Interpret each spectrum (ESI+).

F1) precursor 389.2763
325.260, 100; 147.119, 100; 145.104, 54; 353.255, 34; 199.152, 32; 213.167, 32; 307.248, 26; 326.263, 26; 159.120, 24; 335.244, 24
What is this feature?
Neutral losses: 2 H2O to 353.255, 3 H2O to 335.244, CH2O2 + H2O to 325.260. No confident formula. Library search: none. Retention time: 5.7 min.

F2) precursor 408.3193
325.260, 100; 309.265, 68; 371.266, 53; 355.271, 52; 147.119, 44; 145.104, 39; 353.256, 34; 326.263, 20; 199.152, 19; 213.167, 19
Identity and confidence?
No confident formula. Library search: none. Retention time: 5.7 min.

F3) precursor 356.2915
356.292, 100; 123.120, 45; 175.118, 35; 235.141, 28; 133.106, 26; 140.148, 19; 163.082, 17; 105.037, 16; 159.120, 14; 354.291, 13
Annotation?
No confident formula. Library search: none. Retention time: 4.7 min.

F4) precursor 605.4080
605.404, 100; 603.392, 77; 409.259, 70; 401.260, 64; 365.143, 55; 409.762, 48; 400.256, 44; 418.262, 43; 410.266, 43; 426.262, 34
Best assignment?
No confident formula. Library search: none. Retention time: 5.7 min.

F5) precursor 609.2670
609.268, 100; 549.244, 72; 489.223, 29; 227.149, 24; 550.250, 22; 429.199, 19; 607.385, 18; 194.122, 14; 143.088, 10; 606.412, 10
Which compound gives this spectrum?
Neutral losses: C2H4O2 to 549.244, C6H12O6 to 429.199. No confident formula. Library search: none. Retention time: 5.3 min.

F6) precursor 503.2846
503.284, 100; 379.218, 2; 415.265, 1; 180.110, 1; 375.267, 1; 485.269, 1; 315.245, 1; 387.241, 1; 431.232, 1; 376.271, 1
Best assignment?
Ion C26H39N4O6+, likely [M+H]+ of C26H38N4O6; structure open. A better scan would help confirm this. Confidence 0.71. Retention time: 4.1 min.
Peak assignments: m/z 503.284 C26H39N4O6+ precursor | m/z 431.232 C22H31N4O5+ | m/z 387.241 C21H31N4O3+ | m/z 315.245 C20H31N2O+

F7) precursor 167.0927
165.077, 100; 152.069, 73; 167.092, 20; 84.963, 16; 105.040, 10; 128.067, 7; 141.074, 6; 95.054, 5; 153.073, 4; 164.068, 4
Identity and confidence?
Candidate ion formulas, none certain: C6H15O5+, score 0.20; C7H11N4O+, score 0.11. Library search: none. Retention time: 4.1 min.

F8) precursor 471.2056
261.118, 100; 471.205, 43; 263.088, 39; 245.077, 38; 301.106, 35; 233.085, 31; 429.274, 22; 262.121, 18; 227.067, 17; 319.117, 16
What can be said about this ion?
Candidate ion formulas, none certain: C24H31N4O4S+, score 0.12. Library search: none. Retention time: 4.9 min.

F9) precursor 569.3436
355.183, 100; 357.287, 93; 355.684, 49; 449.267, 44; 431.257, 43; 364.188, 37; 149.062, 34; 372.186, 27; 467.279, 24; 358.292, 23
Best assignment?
No confident formula. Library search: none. Retention time: 6.0 min.

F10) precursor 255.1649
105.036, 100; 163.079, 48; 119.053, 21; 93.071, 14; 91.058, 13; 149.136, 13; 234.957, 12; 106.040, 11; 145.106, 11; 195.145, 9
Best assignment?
Low-mass fragments fit 93.071 C7H9+. No confident formula. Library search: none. Retention time: 5.0 min.

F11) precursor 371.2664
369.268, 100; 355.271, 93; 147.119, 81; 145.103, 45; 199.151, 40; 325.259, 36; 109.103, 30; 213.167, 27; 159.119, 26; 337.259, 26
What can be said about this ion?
Neutral losses: CH2O2 to 325.259. Low-mass fragments fit 109.103 C8H13+. No confident formula. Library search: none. Retention time: 5.7 min.

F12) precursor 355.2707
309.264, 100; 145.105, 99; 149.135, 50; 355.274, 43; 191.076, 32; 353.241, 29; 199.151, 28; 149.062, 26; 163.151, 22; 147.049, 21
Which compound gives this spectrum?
Neutral losses: CH2O2 to 309.264. No confident formula. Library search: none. Retention time: 5.7 min.

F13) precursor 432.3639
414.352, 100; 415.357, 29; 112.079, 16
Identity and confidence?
Neutral losses: H2O to 414.352. Candidate ion formulas, none certain: C26H46N3O2+, score 0.09. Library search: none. Retention time: 4.5 min.

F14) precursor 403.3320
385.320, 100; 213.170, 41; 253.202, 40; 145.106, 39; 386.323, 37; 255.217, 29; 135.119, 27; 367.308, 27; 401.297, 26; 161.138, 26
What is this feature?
Neutral losses: H2O to 385.320, 2 H2O to 367.308. Low-mass fragments fit 135.119 C10H15+. No confident formula. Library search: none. Retention time: 5.1 min.

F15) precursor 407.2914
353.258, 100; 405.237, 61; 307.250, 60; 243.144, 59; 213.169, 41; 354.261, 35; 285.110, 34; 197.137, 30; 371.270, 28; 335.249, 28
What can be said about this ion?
Neutral losses: 2 H2O to 371.270, 3 H2O to 353.258. No confident formula. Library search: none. Retention time: 4.9 min.

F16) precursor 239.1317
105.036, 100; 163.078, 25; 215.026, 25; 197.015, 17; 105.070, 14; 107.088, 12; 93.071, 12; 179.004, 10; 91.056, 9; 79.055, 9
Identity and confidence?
Neutral losses: C5H8O4 to 107.088. Low-mass fragments fit 107.088 C8H11+, 93.071 C7H9+, 79.055 C6H7+. Candidate ion formulas, none certain: C10H23O4S+, score 0.29. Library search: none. Retention time: 5.9 min.

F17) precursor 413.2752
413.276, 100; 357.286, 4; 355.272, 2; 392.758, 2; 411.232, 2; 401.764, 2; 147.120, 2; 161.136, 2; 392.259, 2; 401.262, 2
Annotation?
No confident formula. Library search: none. Retention time: 5.6 min.

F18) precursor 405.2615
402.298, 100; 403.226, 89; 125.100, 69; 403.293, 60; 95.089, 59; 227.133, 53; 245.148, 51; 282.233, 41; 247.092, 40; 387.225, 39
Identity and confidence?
No confident formula. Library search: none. Retention time: 4.7 min.

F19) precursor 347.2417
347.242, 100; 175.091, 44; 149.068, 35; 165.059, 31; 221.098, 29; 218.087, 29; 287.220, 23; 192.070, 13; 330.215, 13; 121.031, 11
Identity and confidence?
Neutral losses: NH3 to 330.215, C2H4O2 to 287.220. No confident formula. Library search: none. Retention time: 5.2 min.

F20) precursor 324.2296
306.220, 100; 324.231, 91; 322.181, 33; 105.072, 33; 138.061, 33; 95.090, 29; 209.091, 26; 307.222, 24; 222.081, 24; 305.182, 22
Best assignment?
Ion formula probably C17H30N3O3+. Another ion of the same compound would help confirm this. Retention time: 4.3 min.

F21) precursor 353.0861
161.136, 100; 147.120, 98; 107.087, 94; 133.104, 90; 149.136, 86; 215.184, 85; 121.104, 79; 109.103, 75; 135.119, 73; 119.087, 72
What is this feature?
Low-mass fragments fit 109.103 C8H13+, 107.087 C8H11+. No confident formula. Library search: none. Retention time: 6.0 min.

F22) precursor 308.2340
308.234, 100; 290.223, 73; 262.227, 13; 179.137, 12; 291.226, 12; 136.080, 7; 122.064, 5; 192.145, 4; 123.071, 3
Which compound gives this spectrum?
Neutral losses: H2O to 290.223, CH2O2 to 262.227. Candidate ion formulas, none certain: C17H30N3O2+, score 0.57. The first would be C17H29N3O2 as [M+H]+. If C17H30N3O2+: fragment formulas: 290.223 C17H28N3O+, 262.227 C16H28N3+. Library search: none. Retention time: 4.2 min.

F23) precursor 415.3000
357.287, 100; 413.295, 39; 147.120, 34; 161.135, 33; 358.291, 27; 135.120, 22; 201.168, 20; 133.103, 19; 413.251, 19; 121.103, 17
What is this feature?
No confident formula. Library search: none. Retention time: 5.6 min.

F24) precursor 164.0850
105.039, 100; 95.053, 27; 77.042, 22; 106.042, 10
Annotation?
Candidate ion formulas, none certain: C5H14N3OS+, score 0.45. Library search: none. Retention time: 4.5 min.

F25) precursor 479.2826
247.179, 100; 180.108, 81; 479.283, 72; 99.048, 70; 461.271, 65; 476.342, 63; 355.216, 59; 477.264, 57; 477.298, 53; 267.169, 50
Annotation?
Neutral losses: H2O to 461.271. No confident formula. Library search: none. Retention time: 4.2 min.

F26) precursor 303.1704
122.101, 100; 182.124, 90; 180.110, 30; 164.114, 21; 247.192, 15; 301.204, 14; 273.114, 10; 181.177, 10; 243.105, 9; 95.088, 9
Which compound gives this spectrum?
No confident formula. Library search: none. Retention time: 4.4 min.

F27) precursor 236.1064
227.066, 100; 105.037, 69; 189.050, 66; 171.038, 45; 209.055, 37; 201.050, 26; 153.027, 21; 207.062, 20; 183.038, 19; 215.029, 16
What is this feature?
No confident formula. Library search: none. Retention time: 4.8 min.

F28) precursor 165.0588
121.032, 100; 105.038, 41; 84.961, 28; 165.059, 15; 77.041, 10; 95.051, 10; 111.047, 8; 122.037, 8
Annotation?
Neutral losses: C2H4O2 to 105.038. Candidate ion formulas, none certain: C6H13O3S+, score 0.22. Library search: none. Retention time: 5.1 min.

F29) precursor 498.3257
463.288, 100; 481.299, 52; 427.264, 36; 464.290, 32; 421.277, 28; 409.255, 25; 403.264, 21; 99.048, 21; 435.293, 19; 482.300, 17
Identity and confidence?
Neutral losses: NH3 to 481.299, H2O + NH3 to 463.288. Candidate ion formulas, none certain: C30H44NO5+, score 0.21. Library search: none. Retention time: 4.3 min.

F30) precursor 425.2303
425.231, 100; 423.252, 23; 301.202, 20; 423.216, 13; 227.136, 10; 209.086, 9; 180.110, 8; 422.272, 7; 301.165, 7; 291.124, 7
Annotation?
No confident formula. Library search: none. Retention time: 4.4 min.

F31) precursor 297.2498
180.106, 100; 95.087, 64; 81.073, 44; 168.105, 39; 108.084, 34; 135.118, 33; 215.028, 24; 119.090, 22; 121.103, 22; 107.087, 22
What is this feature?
Low-mass fragments fit 95.087 C7H11+. No confident formula. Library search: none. Retention time: 5.4 min.

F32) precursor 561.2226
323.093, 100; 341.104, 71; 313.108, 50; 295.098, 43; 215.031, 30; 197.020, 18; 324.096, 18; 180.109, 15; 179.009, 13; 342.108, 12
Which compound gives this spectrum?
Candidate ion formulas, none certain: C31H33N2O8+, score 0.24. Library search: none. Retention time: 4.6 min.

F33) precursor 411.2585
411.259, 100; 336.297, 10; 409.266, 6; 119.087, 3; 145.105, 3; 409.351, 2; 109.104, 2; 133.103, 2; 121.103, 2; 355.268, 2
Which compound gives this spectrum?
Low-mass fragments fit 121.103 C9H13+. No confident formula. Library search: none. Retention time: 5.7 min.

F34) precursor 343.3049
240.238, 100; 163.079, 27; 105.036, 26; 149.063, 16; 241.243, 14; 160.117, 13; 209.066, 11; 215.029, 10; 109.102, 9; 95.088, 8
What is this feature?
Low-mass fragments fit 109.102 C8H13+. No confident formula. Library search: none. Retention time: 5.2 min.

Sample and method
Species: Homo sapiens
Mass spectrometer: impact
Study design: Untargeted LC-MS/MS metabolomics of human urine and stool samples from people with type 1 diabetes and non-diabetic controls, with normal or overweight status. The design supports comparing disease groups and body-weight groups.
Run details: method: C18 RP-UHPLC, positive mode, Bruker Maxis Impact; material: Stool
Data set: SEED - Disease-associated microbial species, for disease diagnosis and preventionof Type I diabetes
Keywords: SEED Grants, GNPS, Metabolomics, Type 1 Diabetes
